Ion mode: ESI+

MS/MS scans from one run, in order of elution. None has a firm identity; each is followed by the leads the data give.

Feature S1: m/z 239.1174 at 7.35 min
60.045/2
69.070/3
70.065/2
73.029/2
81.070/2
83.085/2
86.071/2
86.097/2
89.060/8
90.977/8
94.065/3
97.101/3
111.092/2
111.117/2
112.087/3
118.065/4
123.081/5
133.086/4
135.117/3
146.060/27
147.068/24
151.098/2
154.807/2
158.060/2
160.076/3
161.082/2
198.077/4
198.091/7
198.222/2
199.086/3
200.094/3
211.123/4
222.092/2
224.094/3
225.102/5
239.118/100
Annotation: Ion C15H15N2O+, likely [M+H]+ of C15H14N2O; structure open. A better scan would help confirm this.
Chance of each structure for C15H14N2O [M+H]+: 1-methyl-3-(pyridin-4-ylmethyl)-3H-indol-2-one, CN1C(=O)C(Cc2ccncc2)c2ccccc21: 0.08 | 1-methyl-3-(pyridin-3-ylmethyl)-3H-indol-2-one, CN1C(=O)C(Cc2cccnc2)c2ccccc21: 0.03 | something else: 0.89
Peak formulas, by exact mass: 239.118: C15H15N2O+ (precursor) | 225.102: C14H13N2O+ (loss of CH2) | 224.094: C14H12N2O+• | 222.092: C15H12NO+ (loss of NH3) | 211.123: C14H15N2+ (loss of CO) | 198.091: C13H12NO+ (loss of C2H3N) | 160.076: C10H10NO+ (loss of C5H5N) | 158.060: C10H8NO+ (loss of C5H7N) | 147.068: C9H9NO+• | 146.060: C9H8NO+ (loss of C6H7N) | 123.081: C8H11O+ | 118.065: C8H8N+ | 94.065: C6H8N+ | 81.070: C6H9+ | 70.065: C4H8N+ | 69.070: C5H9+ | 60.045: C2H6NO+

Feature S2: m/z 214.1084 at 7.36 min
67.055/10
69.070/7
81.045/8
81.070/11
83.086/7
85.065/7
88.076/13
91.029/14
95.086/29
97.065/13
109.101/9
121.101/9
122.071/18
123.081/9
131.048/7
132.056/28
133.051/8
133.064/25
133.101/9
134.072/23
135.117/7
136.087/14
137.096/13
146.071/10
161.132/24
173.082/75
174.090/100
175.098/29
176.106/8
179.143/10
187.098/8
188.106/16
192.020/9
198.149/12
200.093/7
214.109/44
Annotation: Best ion formula, uncertain: C11H12N5+.
Peak formulas, by exact mass: 214.109: C11H12N5+ (precursor) | 200.093: C10H10N5+ (loss of CH2) | 188.106: C10H12N4+• | 187.098: C10H11N4+ (loss of HCN) | 175.098: C9H11N4+ (loss of C2HN) | 174.090: C9H10N4+• | 173.082: C9H9N4+ (loss of C2H3N) | 146.071: C8H8N3+ (loss of C3H4N2) | 136.087: C7H10N3+ (loss of C4H2N2) | 134.072: C7H8N3+ (loss of C4H4N2) | 133.064: C7H7N3+• | 133.051: C6H5N4+ (loss of C5H7N) | 132.056: C7H6N3+ (loss of C4H6N2) | 122.071: C6H8N3+ (loss of C5H4N2) | 91.029: C5H3N2+ | 81.070: C6H9+ | 81.045: C4H5N2+ | 69.070: C5H9+ | 67.055: C5H7+

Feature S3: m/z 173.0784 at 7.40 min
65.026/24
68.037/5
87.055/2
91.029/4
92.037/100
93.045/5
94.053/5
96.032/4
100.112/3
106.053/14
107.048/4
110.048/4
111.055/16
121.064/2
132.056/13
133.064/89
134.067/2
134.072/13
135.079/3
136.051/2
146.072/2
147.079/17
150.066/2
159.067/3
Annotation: Small ions: 134.072 C7H8N3+, 111.055 C5H7N2O+, 93.045 C5H5N2+.

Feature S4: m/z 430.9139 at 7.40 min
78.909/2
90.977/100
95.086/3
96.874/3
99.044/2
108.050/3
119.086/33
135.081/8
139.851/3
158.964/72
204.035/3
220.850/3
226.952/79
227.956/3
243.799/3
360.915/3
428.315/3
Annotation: Probably not a sample metabolite as such: salt cluster ion, C6H6O12Na7+.

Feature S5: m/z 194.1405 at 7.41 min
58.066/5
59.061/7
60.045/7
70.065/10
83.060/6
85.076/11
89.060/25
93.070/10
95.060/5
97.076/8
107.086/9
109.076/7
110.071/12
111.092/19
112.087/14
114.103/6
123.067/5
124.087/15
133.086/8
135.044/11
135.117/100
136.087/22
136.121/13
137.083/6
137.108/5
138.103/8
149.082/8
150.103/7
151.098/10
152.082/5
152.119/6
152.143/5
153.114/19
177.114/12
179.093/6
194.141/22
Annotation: Best ion formula, uncertain: C9H16N5+. Another ion of the same compound would help confirm this.

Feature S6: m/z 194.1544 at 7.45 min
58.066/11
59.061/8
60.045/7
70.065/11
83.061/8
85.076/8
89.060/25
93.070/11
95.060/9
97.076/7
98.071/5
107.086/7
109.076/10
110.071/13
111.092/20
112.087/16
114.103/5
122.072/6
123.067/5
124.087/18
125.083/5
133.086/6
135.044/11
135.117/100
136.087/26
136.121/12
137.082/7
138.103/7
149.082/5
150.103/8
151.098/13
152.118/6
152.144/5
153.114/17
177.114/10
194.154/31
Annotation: Best ion formula, uncertain: C12H20NO+. The call may need more than this one scan.

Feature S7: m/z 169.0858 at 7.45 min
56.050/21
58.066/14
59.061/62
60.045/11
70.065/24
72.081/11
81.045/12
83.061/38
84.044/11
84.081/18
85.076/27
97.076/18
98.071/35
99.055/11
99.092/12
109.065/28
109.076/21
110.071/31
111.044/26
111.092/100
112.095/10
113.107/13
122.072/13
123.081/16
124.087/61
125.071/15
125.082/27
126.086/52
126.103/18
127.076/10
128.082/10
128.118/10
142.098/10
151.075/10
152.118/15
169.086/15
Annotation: Losses from the precursor: CH2O2 to 123.081, C2H4O2 to 109.065. Small ions: 128.082 C5H10N3O+, 127.076 C7H11O2+, 125.071 C6H9N2O+, 124.087 C6H10N3+, 123.081 C8H11O+, 122.072 C6H8N3+, 111.092 C6H11N2+, 111.044 C6H7O2+, 110.071 C5H8N3+, 109.076 C6H9N2+, 109.065 C7H9O+, 99.092 C5H11N2+, 99.055 C4H7N2O+, 98.071 C4H8N3+, 97.076 C5H9N2+, 60.045 C2H6NO+, 59.061 C2H7N2+, 58.066 C3H8N+. Commonly read as 110.071 (histidine immonium), though other structures fit.

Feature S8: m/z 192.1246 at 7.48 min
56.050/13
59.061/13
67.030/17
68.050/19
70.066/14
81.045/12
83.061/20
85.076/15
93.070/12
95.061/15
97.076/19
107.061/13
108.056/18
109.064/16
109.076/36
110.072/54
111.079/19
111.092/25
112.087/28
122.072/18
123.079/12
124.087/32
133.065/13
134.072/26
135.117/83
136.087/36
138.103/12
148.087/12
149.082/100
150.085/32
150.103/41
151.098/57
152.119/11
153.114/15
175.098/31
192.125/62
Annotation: Best ion formula, uncertain: C9H14N5+.
Peak formulas, by exact mass: 192.125: C9H14N5+ (precursor) | 175.098: C9H11N4+ (loss of NH3) | 153.114: C7H13N4+ (loss of C2HN) | 152.119: C8H14N3+ (loss of CN2) | 151.098: C7H11N4+ (loss of C2H3N) | 150.103: C8H12N3+ (loss of CH2N2) | 149.082: C7H9N4+ (loss of C2H5N) | 148.087: C8H10N3+ (loss of CH4N2) | 138.103: C7H12N3+ (loss of C2H2N2) | 136.087: C7H10N3+ (loss of C2H4N2) | 134.072: C7H8N3+ (loss of C2H6N2) | 133.065: C7H7N3+• | 124.087: C6H10N3+ (loss of C3H4N2) | 123.079: C6H9N3+• | 122.072: C6H8N3+ (loss of C3H6N2) | 112.087: C5H10N3+ (loss of C4H4N2) | 111.092: C6H11N2+ (loss of C3H3N3) | 110.072: C5H8N3+ (loss of C4H6N2) | 109.076: C6H9N2+ (loss of C3H5N3) | 109.064: C5H7N3+• | 108.056: C5H6N3+ (loss of C4H8N2) | 107.061: C6H7N2+ (loss of C3H7N3) | 97.076: C5H9N2+ (loss of C4H5N3) | 95.061: C5H7N2+ (loss of C4H7N3) | 85.076: C4H9N2+ | 83.061: C4H7N2+ | 81.045: C4H5N2+ | 70.066: C4H8N+ | 68.050: C4H6N+ | 67.030: C3H3N2+ | 59.061: C2H7N2+ | 56.050: C3H6N+

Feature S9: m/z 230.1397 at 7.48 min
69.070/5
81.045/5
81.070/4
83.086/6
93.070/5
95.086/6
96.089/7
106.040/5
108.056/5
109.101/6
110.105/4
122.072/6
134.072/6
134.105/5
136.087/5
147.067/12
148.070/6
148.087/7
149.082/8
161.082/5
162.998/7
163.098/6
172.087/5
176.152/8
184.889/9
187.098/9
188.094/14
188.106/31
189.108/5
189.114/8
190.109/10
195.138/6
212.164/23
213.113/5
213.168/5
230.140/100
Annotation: Best ion formula, uncertain: C12H16N5+. Another ion of the same compound would help confirm this.
Peak formulas, by exact mass: 230.140: C12H16N5+ (precursor) | 213.113: C12H13N4+ (loss of NH3) | 189.114: C10H13N4+ (loss of C2H3N) | 188.106: C10H12N4+• | 188.094: C9H10N5+ (loss of C3H6) | 187.098: C10H11N4+ (loss of C2H5N) | 172.087: C10H10N3+ (loss of C2H6N2) | 163.098: C8H11N4+ (loss of C4H5N) | 161.082: C8H9N4+ (loss of C4H7N) | 149.082: C7H9N4+ (loss of C5H7N) | 148.087: C8H10N3+ (loss of C4H6N2) | 147.067: C7H7N4+ (loss of C5H9N) | 136.087: C7H10N3+ (loss of C5H6N2) | 134.072: C7H8N3+ (loss of C5H8N2) | 122.072: C6H8N3+ | 109.101: C8H13+ | 108.056: C5H6N3+ | 106.040: C5H4N3+ | 95.086: C7H11+ | 93.070: C7H9+ | 83.086: C6H11+ | 81.070: C6H9+ | 81.045: C4H5N2+ | 69.070: C5H9+

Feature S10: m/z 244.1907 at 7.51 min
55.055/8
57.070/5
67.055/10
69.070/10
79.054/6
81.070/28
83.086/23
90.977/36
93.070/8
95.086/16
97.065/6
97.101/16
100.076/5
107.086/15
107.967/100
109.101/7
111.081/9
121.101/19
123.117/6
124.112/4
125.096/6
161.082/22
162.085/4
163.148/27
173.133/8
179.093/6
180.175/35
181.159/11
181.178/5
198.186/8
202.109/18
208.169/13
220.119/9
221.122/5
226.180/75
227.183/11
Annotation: Ion C13H26NO3+, likely [M+H]+ of C13H25NO3; structure open. Likely class: Fatty Acyls.
Chance of each structure for C13H25NO3 [M+H]+: 13-amino-13-oxotridecanoic acid, NC(=O)CCCCCCCCCCCC(=O)O (in silico): 0.13 | N-Undecanoylglycine, CCCCCCCCCCC(=O)NCC(=O)O: 0.05 | something else: 0.82
Peak formulas, by exact mass: 226.180: C13H24NO2+ (loss of H2O) | 208.169: C13H22NO+ (loss of 2 H2O) | 198.186: C12H24NO+ (loss of CH2O2) | 181.159: C12H21O+ (loss of CH5NO2) | 180.175: C12H22N+ (loss of CH2O2 + H2O) | 173.133: C13H17+ (loss of H9NO3) | 163.148: C12H19+ (loss of CH7NO3) | 125.096: C8H13O+ | 124.112: C8H14N+ | 123.117: C9H15+ | 121.101: C9H13+ | 111.081: C7H11O+ | 109.101: C8H13+ | 107.086: C8H11+ | 100.076: C5H10NO+ | 97.101: C7H13+ | 97.065: C6H9O+ | 95.086: C7H11+ | 93.070: C7H9+ | 83.086: C6H11+ | 81.070: C6H9+ | 79.054: C6H7+ | 69.070: C5H9+ | 67.055: C5H7+ | 57.070: C4H9+ | 55.055: C4H7+

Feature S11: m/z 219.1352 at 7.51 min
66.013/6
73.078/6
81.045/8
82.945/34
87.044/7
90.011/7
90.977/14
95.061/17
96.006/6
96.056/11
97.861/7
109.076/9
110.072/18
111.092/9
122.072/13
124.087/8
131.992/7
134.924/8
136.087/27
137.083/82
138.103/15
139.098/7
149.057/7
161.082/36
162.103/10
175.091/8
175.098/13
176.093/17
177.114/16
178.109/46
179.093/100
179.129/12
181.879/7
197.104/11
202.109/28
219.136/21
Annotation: Ion formula C10H15N6+; adduct and structure open. A better scan would help confirm this.
Peak formulas, by exact mass: 219.136: C10H15N6+ (precursor) | 202.109: C10H12N5+ (loss of NH3) | 179.129: C9H15N4+ (loss of CN2) | 178.109: C8H12N5+ (loss of C2H3N) | 176.093: C8H10N5+ (loss of C2H5N) | 175.098: C9H11N4+ (loss of CH4N2) | 162.103: C9H12N3+ (loss of CH3N3) | 161.082: C8H9N4+ (loss of C2H6N2) | 139.098: C6H11N4+ (loss of C4H4N2) | 138.103: C7H12N3+ (loss of C3H3N3) | 137.083: C6H9N4+ (loss of C4H6N2) | 136.087: C7H10N3+ (loss of C3H5N3) | 124.087: C6H10N3+ (loss of C4H5N3) | 122.072: C6H8N3+ (loss of C4H7N3) | 111.092: C6H11N2+ | 110.072: C5H8N3+ | 109.076: C6H9N2+ | 96.056: C4H6N3+ | 95.061: C5H7N2+ | 81.045: C4H5N2+

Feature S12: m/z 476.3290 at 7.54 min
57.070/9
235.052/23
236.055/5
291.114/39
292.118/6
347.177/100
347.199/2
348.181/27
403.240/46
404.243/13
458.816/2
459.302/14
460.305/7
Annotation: [M+NH4]+ of C28H43O3P; best candidate, uncertain: bis(2,4-ditert-butylphenyl) hydrogen phosphite, CC(C)(C)c1ccc(OP(O)Oc2ccc(C(C)(C)C)cc2C(C)(C)C)c(C(C)(C)C)c1. Likely class: Benzene and substituted derivatives.
Chance of each structure for C28H43O3P [M+NH4]+: bis(2,4-ditert-butylphenyl) hydrogen phosphite, CC(C)(C)c1ccc(OP(O)Oc2ccc(C(C)(C)C)cc2C(C)(C)C)c(C(C)(C)C)c1: 0.59 | something else: 0.41
Peak formulas, by exact mass: 459.302: C28H44O3P+ (loss of NH3) | 403.240: C24H36O3P+ (loss of C4H11N) | 347.177: C20H28O3P+ | 291.114: C16H20O3P+ | 235.052: C12H12O3P+ | 57.070: C4H9+

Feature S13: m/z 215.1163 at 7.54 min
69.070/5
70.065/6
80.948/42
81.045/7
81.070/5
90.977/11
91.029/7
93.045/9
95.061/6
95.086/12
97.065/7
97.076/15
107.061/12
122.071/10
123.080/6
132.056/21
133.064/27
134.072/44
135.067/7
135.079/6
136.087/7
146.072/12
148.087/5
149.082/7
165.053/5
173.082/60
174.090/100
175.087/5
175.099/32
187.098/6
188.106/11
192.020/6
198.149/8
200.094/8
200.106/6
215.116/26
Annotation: Losses from the precursor: HCN to 188.106. Small ions: 173.082 C9H9N4+, 149.082 C7H9N4+, 148.087 C8H10N3+, 146.072 C8H8N3+, 136.087 C7H10N3+, 123.080 C8H11O+, 107.061 C6H7N2+, 97.076 C5H9N2+, 97.065 C6H9O+, 95.086 C7H11+, 95.061 C5H7N2+, 93.045 C5H5N2+, 91.029 C5H3N2+, 81.070 C6H9+, 81.045 C4H5N2+, 70.065 C4H8N+, 69.070 C5H9+.

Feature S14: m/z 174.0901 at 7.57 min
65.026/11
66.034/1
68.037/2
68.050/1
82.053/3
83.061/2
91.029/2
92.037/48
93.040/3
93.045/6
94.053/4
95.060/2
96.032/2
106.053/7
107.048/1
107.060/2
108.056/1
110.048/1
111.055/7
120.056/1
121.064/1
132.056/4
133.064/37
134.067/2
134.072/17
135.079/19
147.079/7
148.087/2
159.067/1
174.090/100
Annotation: Losses from the precursor: HCN to 147.079. Small ions: 134.072 C7H8N3+, 132.056 C7H6N3+.

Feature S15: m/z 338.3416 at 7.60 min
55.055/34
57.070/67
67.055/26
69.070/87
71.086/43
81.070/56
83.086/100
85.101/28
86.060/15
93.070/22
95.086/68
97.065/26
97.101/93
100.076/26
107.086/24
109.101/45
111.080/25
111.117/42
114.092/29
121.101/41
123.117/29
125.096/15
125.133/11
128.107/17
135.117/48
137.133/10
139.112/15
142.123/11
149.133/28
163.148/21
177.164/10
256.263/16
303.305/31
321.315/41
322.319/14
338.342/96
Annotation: Ion C22H44NO+, likely [M+H]+ of C22H43NO; structure open. Likely class: Fatty Acyls.
Peak formulas, by exact mass: 338.342: C22H44NO+ (precursor) | 321.315: C22H41O+ (loss of NH3) | 303.305: C22H39+ (loss of H2O + NH3) | 256.263: C16H34NO+ (loss of C6H10) | 177.164: C13H21+ | 163.148: C12H19+ | 149.133: C11H17+ | 142.123: C8H16NO+ | 139.112: C9H15O+ | 137.133: C10H17+ | 135.117: C10H15+ | 128.107: C7H14NO+ | 125.133: C9H17+ | 125.096: C8H13O+ | 123.117: C9H15+ | 121.101: C9H13+ | 114.092: C6H12NO+ | 111.117: C8H15+ | 111.080: C7H11O+ | 109.101: C8H13+ | 107.086: C8H11+ | 100.076: C5H10NO+ | 97.101: C7H13+ | 97.065: C6H9O+ | 95.086: C7H11+ | 93.070: C7H9+ | 86.060: C4H8NO+ | 85.101: C6H13+ | 83.086: C6H11+ | 81.070: C6H9+ | 71.086: C5H11+ | 69.070: C5H9+ | 67.055: C5H7+ | 57.070: C4H9+ | 55.055: C4H7+
